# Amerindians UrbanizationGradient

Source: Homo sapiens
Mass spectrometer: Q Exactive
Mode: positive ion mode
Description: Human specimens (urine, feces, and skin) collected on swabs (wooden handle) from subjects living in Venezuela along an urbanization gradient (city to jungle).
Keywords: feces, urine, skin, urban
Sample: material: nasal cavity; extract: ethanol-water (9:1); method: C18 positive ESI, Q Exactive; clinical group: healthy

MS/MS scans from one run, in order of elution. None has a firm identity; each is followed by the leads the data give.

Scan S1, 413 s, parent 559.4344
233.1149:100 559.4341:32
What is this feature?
Best ion formula, uncertain: C33H60NaO5+. Another ion of the same compound would help confirm this. (p = 0.51).
Annotated peaks: 233.1149: C12H18NaO3+; 559.4341: C33H60NaO5+ (precursor)

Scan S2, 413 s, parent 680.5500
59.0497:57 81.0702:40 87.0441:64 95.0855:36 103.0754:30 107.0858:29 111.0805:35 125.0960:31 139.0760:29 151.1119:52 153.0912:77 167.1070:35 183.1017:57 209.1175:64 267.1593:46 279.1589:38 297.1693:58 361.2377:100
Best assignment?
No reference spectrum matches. Formula candidates: C40H74NO7+ (100% of fragment height). By mass alone: 107.0858 C8H11+, 95.0855 C7H11+, 87.0441 C4H7O2+, 81.0702 C6H9+, 59.0497 C3H7O+.

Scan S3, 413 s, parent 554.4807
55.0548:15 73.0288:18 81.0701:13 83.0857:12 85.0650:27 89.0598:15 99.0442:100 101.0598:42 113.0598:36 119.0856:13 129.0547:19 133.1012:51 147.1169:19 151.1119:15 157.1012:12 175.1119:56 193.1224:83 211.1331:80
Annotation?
Best ion formula, uncertain: C33H64NO5+. A better scan would help confirm this. (p = 0.73).
Annotated peaks: 55.0548: C4H7+; 73.0288: C3H5O2+; 81.0701: C6H9+; 83.0857: C6H11+; 85.0650: C5H9O+; 99.0442: C5H7O2+; 101.0598: C5H9O2+; 113.0598: C6H9O2+; 119.0856: C9H11+; 129.0547: C6H9O3+; 147.1169: C11H15+; 151.1119: C10H15O+; 157.1012: C12H13+; 175.1119: C12H15O+; 193.1224: C12H17O2+; 211.1331: C12H19O3+

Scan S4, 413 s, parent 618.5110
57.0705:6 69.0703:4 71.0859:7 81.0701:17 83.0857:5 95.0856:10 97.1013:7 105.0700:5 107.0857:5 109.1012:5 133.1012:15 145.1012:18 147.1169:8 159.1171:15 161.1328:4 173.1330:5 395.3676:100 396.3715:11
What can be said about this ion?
C38H68NO5+; most likely C38H64O5 as [M+NH4]+. No structure assigned. (p = 0.78).
Annotated peaks: 57.0705: C4H9+; 69.0703: C5H9+; 71.0859: C5H11+; 81.0701: C6H9+; 83.0857: C6H11+; 95.0856: C7H11+; 97.1013: C7H13+; 105.0700: C8H9+; 107.0857: C8H11+; 109.1012: C8H13+; 145.1012: C11H13+; 147.1169: C11H15+; 159.1171: C12H15+; 161.1328: C12H17+; 173.1330: C13H17+; 395.3676: C29H47+

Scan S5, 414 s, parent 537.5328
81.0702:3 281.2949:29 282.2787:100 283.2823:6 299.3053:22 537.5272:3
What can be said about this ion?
Likely N-[2-(hexadecanoylamino)ethyl]hexadecanamide, CCCCCCCCCCCCCCCC(=O)NCCNC(=O)CCCCCCCCCCCCCCC or a close isomer (C34H68N2O2, [M+H]+). (p = 0.71).
Annotated peaks: 281.2949: C18H37N2+; 282.2787: C18H36NO+; 299.3053: C18H39N2O+
Ranked candidates for C34H68N2O2 [M+H]+: 71% N-[2-(hexadecanoylamino)ethyl]hexadecanamide, CCCCCCCCCCCCCCCC(=O)NCCNC(=O)CCCCCCCCCCCCCCC; 4% 2-hexyl-N-[2-(2-hexyldecanoylamino)ethyl]decanamide, CCCCCCCCC(CCCCCC)C(=O)NCCNC(=O)C(CCCCCC)CCCCCCCC; 25% something else

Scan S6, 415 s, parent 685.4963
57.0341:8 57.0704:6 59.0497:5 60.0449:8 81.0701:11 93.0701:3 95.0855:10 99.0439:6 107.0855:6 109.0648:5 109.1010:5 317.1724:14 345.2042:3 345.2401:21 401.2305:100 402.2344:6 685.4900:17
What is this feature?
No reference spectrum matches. No confident formula. By mass alone: 107.0855 C8H11+, 95.0855 C7H11+, 81.0701 C6H9+, 60.0449 C2H6NO+, 59.0497 C3H7O+, 57.0704 C4H9+, 57.0341 C3H5O+.

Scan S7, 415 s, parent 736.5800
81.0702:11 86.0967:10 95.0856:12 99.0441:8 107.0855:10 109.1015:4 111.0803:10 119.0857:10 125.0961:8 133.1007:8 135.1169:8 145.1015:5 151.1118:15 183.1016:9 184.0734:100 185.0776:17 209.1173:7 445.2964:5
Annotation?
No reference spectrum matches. No confident formula. By mass alone: 135.1169 C10H15+, 119.0857 C9H11+, 107.0855 C8H11+, 95.0856 C7H11+, 86.0967 C5H12N+, 81.0702 C6H9+.

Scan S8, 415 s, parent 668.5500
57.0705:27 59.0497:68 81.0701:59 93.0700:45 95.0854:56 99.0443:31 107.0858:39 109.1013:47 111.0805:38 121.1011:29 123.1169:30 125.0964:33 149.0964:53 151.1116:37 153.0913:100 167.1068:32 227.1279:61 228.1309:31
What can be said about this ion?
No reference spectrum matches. Formula candidates: C39H74NO7+ (96% of fragment height). By mass alone: 123.1169 C9H15+, 109.1013 C8H13+, 107.0858 C8H11+, 95.0854 C7H11+, 93.0700 C7H9+, 81.0701 C6H9+, 59.0497 C3H7O+, 57.0705 C4H9+.
